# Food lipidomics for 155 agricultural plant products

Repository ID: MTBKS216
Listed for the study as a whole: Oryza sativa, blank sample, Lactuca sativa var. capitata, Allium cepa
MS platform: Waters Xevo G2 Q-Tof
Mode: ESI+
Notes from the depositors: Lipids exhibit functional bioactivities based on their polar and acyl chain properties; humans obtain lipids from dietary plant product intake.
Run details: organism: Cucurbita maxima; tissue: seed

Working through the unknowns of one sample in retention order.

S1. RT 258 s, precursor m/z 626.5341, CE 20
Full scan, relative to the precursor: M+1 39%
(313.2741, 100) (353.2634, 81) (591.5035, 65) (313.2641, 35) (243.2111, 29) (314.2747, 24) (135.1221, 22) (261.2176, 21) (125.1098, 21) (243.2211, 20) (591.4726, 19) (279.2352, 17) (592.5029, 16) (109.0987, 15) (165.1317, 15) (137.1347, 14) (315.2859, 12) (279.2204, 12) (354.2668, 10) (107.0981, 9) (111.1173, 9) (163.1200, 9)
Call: Best ion formula, uncertain: C37H72NO6+. This scan alone may not settle the call.

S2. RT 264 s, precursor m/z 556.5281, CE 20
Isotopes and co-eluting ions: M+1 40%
(538.5169, 100) [C34H68NO3+ (H2O lost)] (282.2811, 53) [C18H36NO+] (264.2709, 45) (300.2924, 41) (538.4961, 34) (539.5275, 25) (265.2661, 20) (520.5135, 13) (539.5098, 12) (256.2584, 9) (521.5104, 9) (318.3039, 8) (301.2946, 8) (540.5210, 6) (283.2761, 6) (265.2478, 6) (310.2672, 5) (281.2545, 5) (283.2880, 5) (256.2729, 5) (538.4428, 4) (270.2746, 4)
Call: A weak lead: Cer 34:0;O3, C34H69NO4, [M+H]+. This scan alone may not settle the call.

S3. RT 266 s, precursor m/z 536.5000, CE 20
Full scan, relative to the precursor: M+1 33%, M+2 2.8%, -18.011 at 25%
(262.2538, 100) [C18H32N+] (280.2649, 14) [C18H34NO+] (263.2565, 14) (121.1001, 9) [C9H13+] (257.2565, 6) (250.2576, 5) (518.5021, 4) (519.4984, 4) (500.4746, 3) (281.2707, 3) (256.2493, 3) (256.2628, 3) (135.1118, 2)
Call: A weak lead: Cer 34:2;O2, C34H65NO3, [M+H]+.

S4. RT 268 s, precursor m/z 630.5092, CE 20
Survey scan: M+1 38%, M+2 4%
(335.2619, 100) [C24H33N+•] (243.2109, 38) [C18H27+] (125.0996, 23) (336.2623, 20) (595.4698, 19) [C39H63O4+ (H2O + NH3 lost)] (335.2372, 16) [C24H31O+] (121.1063, 11) (119.0890, 10) (201.1616, 8) (337.2796, 7) (149.1342, 6) (147.1183, 6) (595.4913, 6) (241.2005, 6) (107.0815, 6) (109.1048, 6) (149.1421, 5) (174.1372, 5) (261.2195, 5) [C18H29O+] (109.1105, 5) (613.4648, 5) (159.1228, 4)
Call: Ion formula C39H68NO5+; adduct and structure open. This scan alone may not settle the call.

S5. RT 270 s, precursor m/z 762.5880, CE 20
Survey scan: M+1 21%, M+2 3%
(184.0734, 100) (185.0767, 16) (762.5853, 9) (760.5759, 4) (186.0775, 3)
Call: Probably PC 34:1, C42H82NO8P, as [M+H]+. What was isolated is the M+2 isotope of that ion.

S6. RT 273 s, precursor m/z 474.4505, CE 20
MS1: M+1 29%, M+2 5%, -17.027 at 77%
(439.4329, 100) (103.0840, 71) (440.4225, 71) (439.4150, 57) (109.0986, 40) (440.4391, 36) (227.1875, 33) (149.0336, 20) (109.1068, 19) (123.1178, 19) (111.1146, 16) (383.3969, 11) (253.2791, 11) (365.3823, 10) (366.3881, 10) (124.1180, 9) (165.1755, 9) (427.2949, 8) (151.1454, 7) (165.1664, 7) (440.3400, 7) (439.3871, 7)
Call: Best ion formula, uncertain: C28H60NO4+.

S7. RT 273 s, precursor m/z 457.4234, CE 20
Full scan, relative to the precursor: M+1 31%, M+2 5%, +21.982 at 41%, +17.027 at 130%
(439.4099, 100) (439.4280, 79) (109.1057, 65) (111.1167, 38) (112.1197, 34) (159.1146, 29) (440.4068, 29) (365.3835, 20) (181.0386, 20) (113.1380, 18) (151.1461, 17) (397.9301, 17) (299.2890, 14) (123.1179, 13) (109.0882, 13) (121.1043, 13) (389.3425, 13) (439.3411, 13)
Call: Best ion formula, uncertain: C28H57O4+. Some main peaks are unassigned, so the spectrum may be mixed.

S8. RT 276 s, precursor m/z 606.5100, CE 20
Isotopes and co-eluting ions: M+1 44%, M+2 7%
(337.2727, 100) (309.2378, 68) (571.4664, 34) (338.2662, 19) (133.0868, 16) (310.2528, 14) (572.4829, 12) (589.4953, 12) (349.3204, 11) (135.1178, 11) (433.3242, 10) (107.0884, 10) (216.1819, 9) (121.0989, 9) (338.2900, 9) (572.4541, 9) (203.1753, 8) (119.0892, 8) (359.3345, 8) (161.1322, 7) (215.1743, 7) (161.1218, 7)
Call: C37H68NO5+; most likely C37H64O5 as [M+NH4]+. No structure assigned.

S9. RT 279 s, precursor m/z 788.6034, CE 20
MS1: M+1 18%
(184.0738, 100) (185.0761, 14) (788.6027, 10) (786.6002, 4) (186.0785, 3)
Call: Ion formula C44H85NO8P+; adduct and structure open. Likely class: Glycerophospholipids. What was isolated is the M+2 isotope of that ion.

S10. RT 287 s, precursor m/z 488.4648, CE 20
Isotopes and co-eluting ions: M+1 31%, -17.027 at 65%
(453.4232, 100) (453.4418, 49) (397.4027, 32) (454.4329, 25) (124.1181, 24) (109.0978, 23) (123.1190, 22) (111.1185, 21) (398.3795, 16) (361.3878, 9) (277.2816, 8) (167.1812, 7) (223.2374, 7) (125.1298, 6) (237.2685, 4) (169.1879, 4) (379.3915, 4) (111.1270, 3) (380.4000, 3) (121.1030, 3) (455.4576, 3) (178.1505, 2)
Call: Best ion formula, uncertain: C29H62NO4+. Some main peaks are unassigned, so the spectrum may be mixed.

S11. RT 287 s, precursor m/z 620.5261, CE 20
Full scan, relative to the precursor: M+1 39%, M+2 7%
(323.2597, 100) [C20H35O3+] (337.2794, 42) (337.2650, 33) (161.1315, 32) [C12H17+] (585.4855, 31) [C38H65O4+ (H2O + NH3 lost)] (135.1161, 30) [C10H15+] (261.2218, 24) [C18H29O+] (109.1038, 22) (338.2735, 20) (337.1914, 19) (339.2886, 15) [C21H39O3+] (603.5085, 14) (147.1160, 14) [C11H15+] (203.1842, 14) (121.0975, 13) (325.2764, 11) [C23H35N+•] (311.2493, 11) (325.2625, 11) (121.1044, 10) (305.2802, 10) (501.4033, 10) (603.4730, 9)
Call: Best ion formula, uncertain: C38H70NO5+.

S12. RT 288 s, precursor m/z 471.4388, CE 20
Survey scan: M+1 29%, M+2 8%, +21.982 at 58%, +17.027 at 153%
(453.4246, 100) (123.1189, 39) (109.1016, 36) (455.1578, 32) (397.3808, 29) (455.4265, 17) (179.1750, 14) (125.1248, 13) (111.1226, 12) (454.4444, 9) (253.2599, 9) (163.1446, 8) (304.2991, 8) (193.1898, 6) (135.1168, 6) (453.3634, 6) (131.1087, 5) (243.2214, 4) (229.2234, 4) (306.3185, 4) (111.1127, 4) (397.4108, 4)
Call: Best ion formula, uncertain: C29H59O4+.

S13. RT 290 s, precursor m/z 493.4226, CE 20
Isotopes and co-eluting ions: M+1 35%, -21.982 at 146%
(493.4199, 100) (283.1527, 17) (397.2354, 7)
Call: Best ion formula, uncertain: C29H58NaO4+. This ion alone may not settle the call.

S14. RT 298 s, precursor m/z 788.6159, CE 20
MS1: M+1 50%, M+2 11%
(184.0727, 100) [C5H15NO4P+] (788.6125, 23) [C44H87NO8P+ (precursor)] (185.0740, 5)
Call: Probably PC 36:1, C44H86NO8P, as [M+H]+.

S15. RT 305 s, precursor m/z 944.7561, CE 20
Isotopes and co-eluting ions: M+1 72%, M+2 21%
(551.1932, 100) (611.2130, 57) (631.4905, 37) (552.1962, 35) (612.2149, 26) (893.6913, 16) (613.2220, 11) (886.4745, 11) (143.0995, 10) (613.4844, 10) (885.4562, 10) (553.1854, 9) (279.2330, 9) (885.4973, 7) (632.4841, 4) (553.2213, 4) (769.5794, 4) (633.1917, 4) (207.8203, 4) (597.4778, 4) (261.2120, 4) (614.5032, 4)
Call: Best ion formula, uncertain: C57H102NO9+. This scan alone may not settle the call. Some main peaks are unassigned, so the spectrum may be mixed.

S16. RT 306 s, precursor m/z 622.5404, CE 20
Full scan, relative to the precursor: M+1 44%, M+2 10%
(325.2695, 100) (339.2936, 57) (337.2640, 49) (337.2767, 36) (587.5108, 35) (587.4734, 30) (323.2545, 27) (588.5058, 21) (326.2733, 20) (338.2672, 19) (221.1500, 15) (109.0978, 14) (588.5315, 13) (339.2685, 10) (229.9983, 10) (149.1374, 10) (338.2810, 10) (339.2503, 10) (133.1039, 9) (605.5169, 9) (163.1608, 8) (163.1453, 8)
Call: Ion formula C38H72NO5+; adduct and structure open.

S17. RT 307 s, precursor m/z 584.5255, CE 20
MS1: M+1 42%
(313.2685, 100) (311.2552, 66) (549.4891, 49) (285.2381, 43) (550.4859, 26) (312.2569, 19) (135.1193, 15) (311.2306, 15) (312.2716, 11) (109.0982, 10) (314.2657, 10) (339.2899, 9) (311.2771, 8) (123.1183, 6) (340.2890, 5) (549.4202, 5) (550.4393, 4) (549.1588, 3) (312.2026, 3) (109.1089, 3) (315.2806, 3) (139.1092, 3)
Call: Ion formula C35H70NO5+; adduct and structure open. This scan alone may not settle the call. Some main peaks are unassigned, so the spectrum may be mixed.

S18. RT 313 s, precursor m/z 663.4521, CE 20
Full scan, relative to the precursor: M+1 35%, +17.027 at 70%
(495.2668, 100) [C30H40O4P+] (439.2016, 64) [C26H32O4P+] (551.3313, 44) [C34H48O4P+] (607.3926, 42) [C38H56O4P+ (C4H8 lost)] (383.1330, 36) (496.2660, 30) (551.3070, 22) (608.3957, 15) (327.0688, 11) (384.1387, 10) (552.3206, 9) (440.1934, 8) (608.3309, 6) (440.2118, 5) (609.3971, 5) (497.2673, 4) (551.2734, 4) (441.2336, 4) (552.3405, 4) (496.1662, 3) (384.1545, 3) (607.3096, 3)
Call: Likely Tris(2,4-di-tert-butylphenyl)phosphate, CC(C)(C)c1ccc(OP(=O)(Oc2ccc(C(C)(C)C)cc2C(C)(C)C)Oc2ccc(C(C)(C)C)cc2C(C)(C)C)c(C(C)(C)C)c1 (C42H63O4P, [M+H]+). Likely class: Organic phosphoric acids and derivatives.
Structure candidates for C42H63O4P [M+H]+, most likely first: Tris(2,4-di-tert-butylphenyl)phosphate, CC(C)(C)c1ccc(OP(=O)(Oc2ccc(C(C)(C)C)cc2C(C)(C)C)Oc2ccc(C(C)(C)C)cc2C(C)(C)C)c(C(C)(C)C)c1 82%; none of these 18%

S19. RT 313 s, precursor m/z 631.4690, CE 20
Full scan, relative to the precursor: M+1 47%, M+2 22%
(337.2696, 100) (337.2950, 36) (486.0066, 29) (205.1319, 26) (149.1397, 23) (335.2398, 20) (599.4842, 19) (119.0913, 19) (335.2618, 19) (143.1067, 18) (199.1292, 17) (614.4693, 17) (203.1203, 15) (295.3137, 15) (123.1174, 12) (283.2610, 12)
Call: Ion formula C37H68KO5+; adduct and structure open. This ion alone may not settle the call.

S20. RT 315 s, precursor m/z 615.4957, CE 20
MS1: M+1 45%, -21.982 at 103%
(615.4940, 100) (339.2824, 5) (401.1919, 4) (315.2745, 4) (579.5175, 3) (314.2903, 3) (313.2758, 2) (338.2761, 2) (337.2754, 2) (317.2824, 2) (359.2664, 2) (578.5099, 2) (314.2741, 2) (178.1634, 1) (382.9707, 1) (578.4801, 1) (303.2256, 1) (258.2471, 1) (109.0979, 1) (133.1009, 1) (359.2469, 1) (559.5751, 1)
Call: Ion formula C37H68NaO5+; adduct and structure open. This ion alone may not settle the call.

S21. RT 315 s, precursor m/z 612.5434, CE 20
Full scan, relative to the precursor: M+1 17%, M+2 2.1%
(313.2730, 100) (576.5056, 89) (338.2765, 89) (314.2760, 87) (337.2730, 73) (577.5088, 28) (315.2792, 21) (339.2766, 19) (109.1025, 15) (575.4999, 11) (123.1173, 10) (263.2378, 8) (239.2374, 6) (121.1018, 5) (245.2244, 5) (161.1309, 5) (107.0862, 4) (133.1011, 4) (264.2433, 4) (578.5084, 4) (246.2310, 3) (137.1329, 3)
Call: Ion formula C37H72NO5+; adduct and structure open. What was isolated is the M+2 isotope of that ion.

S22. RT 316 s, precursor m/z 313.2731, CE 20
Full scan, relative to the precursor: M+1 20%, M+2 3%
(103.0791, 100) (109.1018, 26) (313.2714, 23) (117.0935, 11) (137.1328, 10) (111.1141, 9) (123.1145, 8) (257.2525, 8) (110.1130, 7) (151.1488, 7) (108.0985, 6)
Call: Ion formula C19H37O3+; adduct and structure open. Possibly formed in the source. Some main peaks are unassigned, so the spectrum may be mixed.
